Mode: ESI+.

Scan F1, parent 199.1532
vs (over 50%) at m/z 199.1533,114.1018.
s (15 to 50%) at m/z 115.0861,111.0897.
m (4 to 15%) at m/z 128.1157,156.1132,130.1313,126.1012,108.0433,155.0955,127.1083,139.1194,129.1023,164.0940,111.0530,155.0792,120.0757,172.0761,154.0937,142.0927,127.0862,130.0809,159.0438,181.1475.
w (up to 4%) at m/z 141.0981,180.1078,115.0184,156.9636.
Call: By mass alone: 126.1012 C6H12N3+. No confident formula. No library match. It comes off at 353 s. Energy setting: 13.

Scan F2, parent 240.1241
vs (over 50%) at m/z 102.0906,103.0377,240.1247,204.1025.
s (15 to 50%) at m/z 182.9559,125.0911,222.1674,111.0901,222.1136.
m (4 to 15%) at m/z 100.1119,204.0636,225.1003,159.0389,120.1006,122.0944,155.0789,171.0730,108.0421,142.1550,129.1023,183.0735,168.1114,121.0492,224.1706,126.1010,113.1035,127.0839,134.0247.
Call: Losses from the precursor: H2O to 222.1136, 2 H2O to 204.1025. By mass alone: 126.1010 C6H12N3+, 121.0492 C5H5N4+, 120.1006 C5H14NO2+, 111.0901 C6H11N2+, 102.0906 C5H12NO+. Tentative formulas, best first: C9H22NO4S+ (42% of fragment height). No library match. It comes off at 353 s. Energy setting: 17.

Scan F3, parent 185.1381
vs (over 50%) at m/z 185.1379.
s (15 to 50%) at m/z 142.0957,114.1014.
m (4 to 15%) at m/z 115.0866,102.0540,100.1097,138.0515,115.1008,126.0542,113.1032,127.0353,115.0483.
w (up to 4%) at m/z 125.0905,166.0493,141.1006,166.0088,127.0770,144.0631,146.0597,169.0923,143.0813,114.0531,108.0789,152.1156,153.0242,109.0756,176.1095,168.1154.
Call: By mass alone: 142.0957 C6H12N3O+, 141.1006 C7H13N2O+, 114.1014 C5H12N3+. Tentative formulas, best first: C8H17N4O+ (29% of fragment height). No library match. It comes off at 364 s. Energy setting: 12.

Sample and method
Organism or sample type: Homo sapiens
Mass spectrometer: Agilent 6550 QTOF
Method: HILIC positive mode
Material: follicular fluid
Clinical group: unexplained infertility
Sample: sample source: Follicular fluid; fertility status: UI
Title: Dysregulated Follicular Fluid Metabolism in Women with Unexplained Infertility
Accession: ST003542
